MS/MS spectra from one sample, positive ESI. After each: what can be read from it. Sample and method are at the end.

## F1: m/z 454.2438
[419.2137 100]
[341.1756 64] = C21H25O4+ (loss of C2H11NO4)
[401.1960 61] = C23H29O6+ (loss of 2 H2O + NH3)
[405.1458 60]
[419.1669 59]
[359.1862 57] = C21H27O5+ (loss of C2H9NO3)
[373.2041 55]
[405.2004 55]
[387.1815 51] = C22H27O6+ (loss of CH9NO2)
[387.1432 48]
[359.1489 46] = C20H23O6+ (loss of C3H13NO2)
[437.1698 44]
[299.1646 40]
[345.1329 40]
[327.1595 40] = C20H23O4+ (loss of C3H13NO4)
[133.1013 39] = C10H13+
[299.1283 38]
[109.0649 37] = C7H9O+
Result: C23H36NO8+; most likely C23H32O8 as [M+NH4]+. No structure assigned. (p = 0.97). Observed at 7.9 min.

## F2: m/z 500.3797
[117.0911 100] = C6H13O2+
[175.1331 48] = C9H19O3+
[233.1749 16] = C12H25O4+
[115.0755 13] = C6H11O2+
[483.3523 7] = C24H51O9+ (loss of NH3)
[99.0806 6] = C6H11O+
[433.1897 6]
[99.0441 5] = C5H7O2+
[109.0648 5] = C7H9O+
[355.1546 5]
[97.0649 5] = C6H9O+
[123.0805 4] = C8H11O+
[465.2195 4]
[387.1819 4]
[451.2087 4]
[95.0492 4] = C6H7O+
[173.0963 4] = C12H13O+
[405.1472 4]
Result: [M+NH4]+ of C24H50O9, probably PPG (8), CC(O)COC(C)COC(C)COC(C)COC(C)COC(C)COC(C)COC(C)CO. Likely class: Organooxygen compounds. (p = 0.72). Observed at 7.8 min.
Chance of each structure for C24H50O9 [M+NH4]+: PPG (8), CC(O)COC(C)COC(C)COC(C)COC(C)COC(C)COC(C)COC(C)CO 0.72 | OCCCOCCCOCCCOCCCOCCCOCCCOCCCOCCCO 0.05 | CC(O)COC(C)COC(C)COC(C)COCC(C)OCC(C)OCC(C)OCC(C)O 0.04 | other 0.19

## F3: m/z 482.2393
[447.1968 100]
[415.1767 90] = C23H27O7+ (loss of CH9NO2)
[369.1707 83] = C22H25O5+ (loss of C2H11NO4)
[387.1826 79]
[433.1906 72]
[465.2143 67]
[109.0649 63] = C7H9O+
[401.1956 60] = C23H29O6+ (loss of CH7NO3)
[107.0857 58] = C8H11+
[341.1765 56]
[327.1607 56]
[355.1549 54] = C21H23O5+ (loss of C3H13NO4)
[429.1915 52] = C24H29O7+ (loss of 2 H2O + NH3)
[123.0805 52] = C8H11O+
[145.1014 51] = C11H13+
[105.0701 50] = C8H9+
[135.0807 50] = C9H11O+
[95.0857 49] = C7H11+
Result: Composition C24H36NO9+; not identified further. This scan alone may not settle the call. (p = 0.94). Observed at 7.8 min.

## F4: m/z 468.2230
[419.1676 100]
[433.1762 95]
[373.1643 82] = C21H25O6+ (loss of C2H9NO3)
[451.1939 72]
[415.2173 70]
[341.1382 67] = C20H21O5+ (loss of C3H13NO4)
[433.2264 66]
[401.1550 65]
[405.1894 56]
[107.0857 54] = C8H11+
[391.1753 54] = C21H27O7+ (loss of C2H7NO2)
[355.1913 54] = C22H27O4+ (loss of CH7NO5)
[109.0649 53] = C7H9O+
[313.1435 52]
[359.1490 52] = C20H23O6+ (loss of C3H11NO3)
[355.1540 51] = C21H23O5+ (loss of C2H11NO4)
[99.0441 50] = C5H7O2+
[387.1797 48] = C22H27O6+ (loss of CH7NO3)
Result: Composition C23H34NO9+; not identified further. (p = 1.00). Observed at 7.8 min.

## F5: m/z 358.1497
[217.0499 100]
[235.0604 63]
[177.0912 56] = C11H13O2+ (loss of C5H11NO6)
[189.0548 55] = C11H9O3+ (loss of C5H15NO5)
[249.0760 53] = C13H13O5+ (loss of C3H11NO3)
[281.1024 45] = C14H17O6+ (loss of C2H7NO2)
[221.0813 38] = C12H13O4+ (loss of C4H11NO4)
[91.0578 26]
[323.1857 26]
[309.0972 25] = C15H17O7+ (loss of CH7NO)
[145.0650 23] = C10H9O+
[305.1752 23]
[309.1337 23]
[291.1594 19]
[341.1598 16]
[281.1384 16] = C15H21O5+ (loss of CH3NO3)
[245.1538 15]
[205.0862 15] = C12H13O3+ (loss of C4H11NO5)
Result: C16H24NO8+; most likely C16H20O8 as [M+NH4]+. No structure assigned. Likely class: Carboxylic acids and derivatives. (p = 0.93). Observed at 8.0 min.

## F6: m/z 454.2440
[419.2116 100]
[359.1858 84] = C21H27O5+ (loss of C2H9NO3)
[387.1808 67] = C22H27O6+ (loss of CH9NO2)
[405.1925 62] = C22H29O7+ (loss of CH7NO)
[401.1942 60]
[341.1751 60] = C21H25O4+ (loss of C2H11NO4)
[373.2020 56] = C22H29O5+ (loss of CH7NO3)
[437.2284 46]
[107.0857 42] = C8H11+
[359.1484 41] = C20H23O6+ (loss of C3H13NO2)
[369.1701 41] = C22H25O5+ (loss of CH11NO3)
[419.1658 41]
[405.1530 41]
[299.1643 39]
[283.1170 39] = C14H19O6+ (loss of C9H17NO2)
[313.1434 37]
[377.1599 37] = C20H25O7+ (loss of C3H11NO)
[327.1599 36] = C20H23O4+ (loss of C3H13NO4)
Result: C23H36NO8+; most likely C23H32O8 as [M+NH4]+. No structure assigned. (p = 0.96). Observed at 8.1 min.

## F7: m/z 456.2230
[421.1820 100]
[407.1723 91]
[389.1575 81]
[329.1386 77] = C19H21O5+ (loss of C3H13NO4)
[361.1653 70] = C20H25O6+ (loss of C2H9NO3)
[343.1543 65] = C20H23O5+ (loss of C2H11NO4)
[439.1999 57]
[301.1438 54]
[357.1337 51] = C20H21O6+ (loss of C2H13NO3)
[283.1333 50]
[424.2851 49]
[347.1494 49] = C19H23O6+ (loss of C3H11NO3)
[287.1283 48]
[269.1178 44]
[375.1811 43] = C21H27O6+ (loss of CH7NO3)
[315.1594 42] = C19H23O4+ (loss of C3H11NO5)
[393.1944 42]
[123.0805 41] = C8H11O+
Result: Composition C22H34NO9+; not identified further. (p = 1.00). Observed at 7.8 min.

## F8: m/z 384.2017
[192.1382 100] = C12H18NO+ (loss of C7H12O6)
[193.1413 99]
[119.0491 42] = C8H7O+
[120.0524 20]
[100.0756 3]
Result: Composition C19H30NO7+; not identified further. This scan alone may not settle the call. (p = 0.97). Observed at 7.9 min.

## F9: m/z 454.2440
[419.2141 100]
[405.1472 81]
[419.1674 76]
[401.1973 70] = C23H29O6+ (loss of 2 H2O + NH3)
[373.2019 70] = C22H29O5+ (loss of CH7NO3)
[387.1808 68] = C22H27O6+ (loss of CH9NO2)
[359.1488 66] = C20H23O6+ (loss of C3H13NO2)
[437.1703 66]
[405.2018 63]
[341.1756 60] = C21H25O4+ (loss of C2H11NO4)
[99.0442 58] = C5H7O2+
[359.1864 57] = C21H27O5+ (loss of C2H9NO3)
[327.1596 56] = C20H23O4+ (loss of C3H13NO4)
[313.1435 53]
[107.0857 53] = C8H11+
[437.2217 48]
[387.1429 47]
[377.1573 46]
Result: Composition C23H36NO8+; not identified further. (p = 1.00). Observed at 7.8 min.

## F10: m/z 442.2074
[393.1543 100] = C20H25O8+ (loss of CH7NO)
[407.1697 91] = C21H27O8+ (loss of H2O + NH3)
[347.1493 88] = C19H23O6+ (loss of C2H9NO3)
[375.1436 75] = C20H23O7+ (loss of CH9NO2)
[375.1815 68]
[407.2084 68]
[365.1591 67] = C19H25O7+ (loss of C2H7NO2)
[329.1384 63] = C19H21O5+ (loss of C2H11NO4)
[329.1753 61] = C20H25O4+ (loss of CH7NO5)
[315.1228 60] = C18H19O5+ (loss of C3H13NO4)
[379.1752 60] = C20H27O7+ (loss of CH5NO2)
[287.1281 57]
[425.1757 55]
[389.1987 53]
[315.1593 50] = C19H23O4+ (loss of C2H9NO5)
[393.1935 47]
[333.1330 47] = C18H21O6+ (loss of C3H11NO3)
[361.1651 46] = C20H25O6+ (loss of CH7NO3)
Result: C21H32NO9+; most likely C21H28O9 as [M+NH4]+. No structure assigned. (p = 0.82). Observed at 7.7 min.

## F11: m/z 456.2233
[407.1689 100]
[421.1783 79]
[389.1593 78] = C21H25O7+ (loss of CH9NO2)
[361.1650 70] = C20H25O6+ (loss of C2H9NO3)
[329.1388 60] = C19H21O5+ (loss of C3H13NO4)
[343.1541 57] = C20H23O5+ (loss of C2H11NO4)
[347.1494 51] = C19H23O6+ (loss of C3H11NO3)
[123.0804 50] = C8H11O+
[109.0648 48] = C7H9O+
[343.1911 47] = C21H27O4+ (loss of CH7NO5)
[421.2263 46]
[393.1919 46] = C21H29O7+ (loss of CH5NO2)
[389.1979 45]
[241.1232 45] = C16H17O2+
[283.1331 44]
[379.1782 44]
[203.1070 42] = C13H15O2+
[301.1440 42]
Result: C22H34NO9+; most likely C22H30O9 as [M+NH4]+. No structure assigned. (p = 0.96). Observed at 8.1 min.

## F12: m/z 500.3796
[117.0911 100] = C6H13O2+
[175.1331 44] = C9H19O3+
[233.1750 18] = C12H25O4+
[115.0755 12] = C6H11O2+
[483.3532 7] = C24H51O9+ (loss of NH3)
[99.0806 4] = C6H11O+
[251.1856 4]
[291.2165 4]
[101.0962 3]
[309.2271 3]
[97.0648 2]
Result: [M+NH4]+ of C24H50O9, probably PPG (8), CC(O)COC(C)COC(C)COC(C)COC(C)COC(C)COC(C)COC(C)CO. Likely class: Organooxygen compounds. (p = 0.77). Observed at 7.9 min.
Chance of each structure for C24H50O9 [M+NH4]+: PPG (8), CC(O)COC(C)COC(C)COC(C)COC(C)COC(C)COC(C)COC(C)CO 0.77 | OCCCOCCCOCCCOCCCOCCCOCCCOCCCOCCCO 0.05 | CC(O)COC(C)COC(C)COC(C)COCC(C)OCC(C)OCC(C)OCC(C)O 0.04 | other 0.14

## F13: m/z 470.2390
[403.1774 100]
[435.2039 98]
[357.1701 90] = C21H25O5+ (loss of C2H11NO4)
[421.1948 88]
[375.1812 86] = C21H27O6+ (loss of C2H9NO3)
[325.1434 75] = C20H21O4+ (loss of C3H15NO5)
[343.1542 74] = C20H23O5+ (loss of C3H13NO4)
[417.1862 69]
[99.0441 66] = C5H7O2+
[385.1645 66] = C22H25O6+ (loss of CH11NO3)
[297.1487 63]
[421.1458 61]
[315.1597 59]
[123.0804 58] = C8H11O+
[109.0649 57] = C7H9O+
[315.1226 56]
[329.1385 56]
[135.0807 56] = C9H11O+
Result: C23H36NO9+; most likely C23H32O9 as [M+NH4]+. No structure assigned. (p = 0.95). Observed at 7.8 min.

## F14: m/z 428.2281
[393.1927 100]
[379.1772 98]
[361.1659 85] = C20H25O6+ (loss of CH9NO2)
[333.1708 84] = C19H25O5+ (loss of C2H9NO3)
[315.1603 78] = C19H23O4+ (loss of C2H11NO4)
[301.1448 70] = C18H21O4+ (loss of C3H13NO4)
[343.1553 61] = C20H23O5+ (loss of CH11NO3)
[375.1794 59] = C21H27O6+ (loss of 2 H2O + NH3)
[319.1920 52]
[347.1501 51] = C19H23O6+ (loss of C2H11NO2)
[283.1342 49] = C18H19O3+ (loss of C3H15NO5)
[379.1382 49]
[109.0649 47] = C7H9O+
[319.1551 45] = C18H23O5+ (loss of C3H11NO3)
[255.1389 45]
[411.2089 44]
[273.1496 44]
[333.1338 42] = C18H21O6+ (loss of C3H13NO2)
Result: C21H34NO8+; most likely C21H30O8 as [M+NH4]+. No structure assigned. (p = 0.94). Observed at 7.9 min.

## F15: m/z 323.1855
[300.0627 100]
[305.1752 48] = C18H25O4+ (loss of H2O)
[323.1858 41] = C18H27O5+ precursor
[245.1541 38] = C16H21O2+ (loss of C2H6O3)
[231.1021 37]
[203.1068 34] = C13H15O2+ (loss of C5H12O3)
[157.1013 33] = C12H13+ (loss of C6H14O5)
[287.1646 33] = C18H23O3+ (loss of 2 H2O)
[159.1170 33] = C12H15+ (loss of C6H12O5)
[227.1431 33] = C16H19O+ (loss of C2H8O4)
[245.1177 32] = C15H17O3+ (loss of C3H10O2)
[161.0962 32] = C11H13O+ (loss of C7H14O4)
[273.1492 32] = C17H21O3+ (loss of CH6O2)
[185.1325 31] = C14H17+ (loss of C4H10O5)
[123.0806 30] = C8H11O+
[133.1014 30] = C10H13+ (loss of C8H14O5)
[145.1013 28] = C11H13+ (loss of C7H14O5)
[189.0912 28] = C12H13O2+ (loss of C6H14O3)
Result: C18H27O5+; most likely C18H26O5 as [M+H]+. No structure assigned. (p = 0.72). Observed at 8.1 min.

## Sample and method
Source given for the study: environmental samples
Instrument: Q Exactive
Study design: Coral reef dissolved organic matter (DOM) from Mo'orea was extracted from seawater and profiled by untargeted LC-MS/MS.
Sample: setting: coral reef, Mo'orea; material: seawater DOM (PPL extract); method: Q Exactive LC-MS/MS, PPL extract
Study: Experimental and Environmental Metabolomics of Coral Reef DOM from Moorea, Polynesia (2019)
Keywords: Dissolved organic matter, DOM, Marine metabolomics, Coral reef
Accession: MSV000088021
